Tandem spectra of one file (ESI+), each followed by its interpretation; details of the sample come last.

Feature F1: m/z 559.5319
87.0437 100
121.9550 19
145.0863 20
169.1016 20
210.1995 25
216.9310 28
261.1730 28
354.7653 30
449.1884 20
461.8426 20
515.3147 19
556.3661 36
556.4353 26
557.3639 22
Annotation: Low-mass fragments fit 169.1016 C13H13+, 87.0437 C4H7O2+. Formula: undetermined. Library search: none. It comes off at 620 s.

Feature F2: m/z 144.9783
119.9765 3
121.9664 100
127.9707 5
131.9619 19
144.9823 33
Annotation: Likely inorganic or metal-containing ion. Confidence 0.80. It comes off at 619 s.

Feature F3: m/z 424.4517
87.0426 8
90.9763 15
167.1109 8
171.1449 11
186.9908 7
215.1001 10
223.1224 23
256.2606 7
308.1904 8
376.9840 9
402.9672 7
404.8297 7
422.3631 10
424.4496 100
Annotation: Tentative composition C28H58NO+. A better scan would help confirm this. It comes off at 598 s.

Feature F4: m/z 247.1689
88.0784 7
124.0877 100 C6H10N3+
148.0867 4 C8H10N3+
165.1111 18
189.1140 17 C10H13N4+
190.1334 5 C11H16N3+
247.1662 8 precursor
Annotation: Tentative composition C12H19N6+. Confidence 0.74. It comes off at 581 s.

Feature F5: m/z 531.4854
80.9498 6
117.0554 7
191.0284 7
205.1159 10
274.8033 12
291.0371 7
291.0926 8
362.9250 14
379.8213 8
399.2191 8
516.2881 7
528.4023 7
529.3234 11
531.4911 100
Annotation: Tentative composition C32H64N2NaO2+. This ion alone may not settle the call. It comes off at 583 s.

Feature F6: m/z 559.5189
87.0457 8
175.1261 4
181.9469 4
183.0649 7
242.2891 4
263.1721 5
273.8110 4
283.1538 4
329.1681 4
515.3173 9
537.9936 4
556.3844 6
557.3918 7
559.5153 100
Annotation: Tentative composition C34H68N2NaO2+. This ion alone may not settle the call. It comes off at 623 s.

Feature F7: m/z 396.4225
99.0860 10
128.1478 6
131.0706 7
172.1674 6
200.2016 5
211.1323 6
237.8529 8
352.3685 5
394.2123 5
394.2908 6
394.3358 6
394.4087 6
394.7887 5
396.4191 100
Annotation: Tentative composition C26H54NO+. A better scan would help confirm this. It comes off at 564 s.

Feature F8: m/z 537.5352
281.2952 13 C18H37N2+
282.2801 100 C18H36NO+
283.2839 16
284.2896 6
299.3058 34 C18H39N2O+
537.5342 67 precursor
Annotation: Tentatively N-[2-(hexadecanoylamino)ethyl]hexadecanamide, CCCCCCCCCCCCCCCC(=O)NCCNC(=O)CCCCCCCCCCCCCCC or a related isomer (C34H68N2O2, [M+H]+). Likely class: Fatty Acyls. Confidence 0.66. It comes off at 625 s.
Chance of each structure for C34H68N2O2 [M+H]+: N-[2-(hexadecanoylamino)ethyl]hexadecanamide, CCCCCCCCCCCCCCCC(=O)NCCNC(=O)CCCCCCCCCCCCCCC, p=0.66 | something else, p=0.34

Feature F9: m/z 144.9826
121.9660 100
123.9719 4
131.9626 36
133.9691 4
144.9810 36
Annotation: Tentative composition C5H2N2NaS+. A better scan would help confirm this. Much of the strong signal is not assigned to this ion. It comes off at 599 s.

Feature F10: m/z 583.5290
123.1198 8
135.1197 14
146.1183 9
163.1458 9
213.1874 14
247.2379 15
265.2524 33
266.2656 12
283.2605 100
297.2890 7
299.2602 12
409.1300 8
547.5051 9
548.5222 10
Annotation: Composition C36H71O5+; not identified further. It comes off at 575 s.

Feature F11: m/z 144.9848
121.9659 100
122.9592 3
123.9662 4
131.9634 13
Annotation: Likely inorganic or metal-containing ion. A better scan would help confirm this. Confidence 0.63. It comes off at 608 s.

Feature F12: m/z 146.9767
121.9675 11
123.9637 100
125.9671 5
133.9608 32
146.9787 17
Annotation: Likely inorganic or metal-containing ion. Confidence 0.80. It comes off at 605 s.

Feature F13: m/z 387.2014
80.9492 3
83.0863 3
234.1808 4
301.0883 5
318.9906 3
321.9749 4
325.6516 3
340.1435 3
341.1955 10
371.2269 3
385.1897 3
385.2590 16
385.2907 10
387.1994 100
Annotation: Mass differences fit CH2O2 to 341.1955. Low-mass fragments fit 83.0863 C6H11+. Formula: undetermined. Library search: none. It comes off at 611 s.

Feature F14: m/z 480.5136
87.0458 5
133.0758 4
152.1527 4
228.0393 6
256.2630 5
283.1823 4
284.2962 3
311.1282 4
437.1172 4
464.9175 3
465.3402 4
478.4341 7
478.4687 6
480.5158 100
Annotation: Tentative composition C32H66NO+. A better scan would help confirm this. It comes off at 565 s.

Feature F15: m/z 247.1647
95.0868 7 C7H11+
124.0879 100
125.0916 21
132.0490 4
165.1131 11 C7H17O4+
200.1352 5
231.0504 4
247.1633 18 precursor
Annotation: Tentative composition C11H23N2O4+. A better scan would help confirm this. Confidence 0.70. It comes off at 572 s.

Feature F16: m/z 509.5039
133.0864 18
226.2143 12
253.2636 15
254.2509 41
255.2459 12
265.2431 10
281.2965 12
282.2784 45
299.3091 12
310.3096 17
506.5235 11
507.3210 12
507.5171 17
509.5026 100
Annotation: Tentative composition C32H65N2O2+. A better scan would help confirm this. It comes off at 582 s.

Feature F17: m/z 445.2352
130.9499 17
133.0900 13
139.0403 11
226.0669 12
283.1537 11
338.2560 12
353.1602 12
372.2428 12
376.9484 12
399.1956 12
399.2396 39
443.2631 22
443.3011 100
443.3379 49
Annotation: Mass differences fit C2H6O to 399.1956. Low-mass fragments fit 139.0403 C7H7O3+. Formula: undetermined. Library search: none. It comes off at 623 s.

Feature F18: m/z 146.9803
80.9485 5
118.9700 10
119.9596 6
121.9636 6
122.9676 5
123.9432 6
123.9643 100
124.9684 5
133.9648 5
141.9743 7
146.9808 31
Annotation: Likely inorganic or metal-containing ion. Confidence 0.80. It comes off at 617 s.

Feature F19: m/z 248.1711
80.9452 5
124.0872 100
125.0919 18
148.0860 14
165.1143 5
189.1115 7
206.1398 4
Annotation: Tentative composition C12H19N6+. The selected precursor is its M+1 isotope peak. Confidence 0.82. It comes off at 595 s.

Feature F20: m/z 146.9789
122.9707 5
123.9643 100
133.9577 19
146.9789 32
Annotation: Likely inorganic or metal-containing ion. Confidence 0.80. It comes off at 591 s.

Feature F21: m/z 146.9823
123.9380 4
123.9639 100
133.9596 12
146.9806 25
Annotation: Likely inorganic or metal-containing ion. Confidence 0.80. It comes off at 625 s.

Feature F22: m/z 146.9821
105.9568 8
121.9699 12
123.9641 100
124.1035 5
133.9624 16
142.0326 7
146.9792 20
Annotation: Likely inorganic or metal-containing ion. Confidence 0.80. It comes off at 603 s.

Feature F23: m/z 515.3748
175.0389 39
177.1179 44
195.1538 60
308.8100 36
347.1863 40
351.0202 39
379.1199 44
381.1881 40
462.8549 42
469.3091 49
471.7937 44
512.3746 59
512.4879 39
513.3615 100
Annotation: Tentative composition C32H51O5+. It comes off at 608 s.

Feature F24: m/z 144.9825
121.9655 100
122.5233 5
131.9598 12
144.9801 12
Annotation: Tentative composition C5H2N2NaS+. A better scan would help confirm this. Much of the strong signal is not assigned to this ion. It comes off at 577 s.

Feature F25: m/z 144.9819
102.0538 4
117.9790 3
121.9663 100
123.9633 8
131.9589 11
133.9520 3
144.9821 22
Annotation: Likely inorganic or metal-containing ion. Confidence 0.80. It comes off at 626 s.

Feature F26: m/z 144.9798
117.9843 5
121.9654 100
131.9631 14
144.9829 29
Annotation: Likely inorganic or metal-containing ion. Confidence 0.80. It comes off at 630 s.

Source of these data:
Sample origin: Homo sapiens
Acquired on: maXis impact HD
Method: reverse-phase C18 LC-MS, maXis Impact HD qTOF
Material: stool (fecal swab)
Extract: 90% ethanol-water
Study: American Gut Phase 1 - Metabolomics
Keywords: human, stool, fecal, metabolome
MassIVE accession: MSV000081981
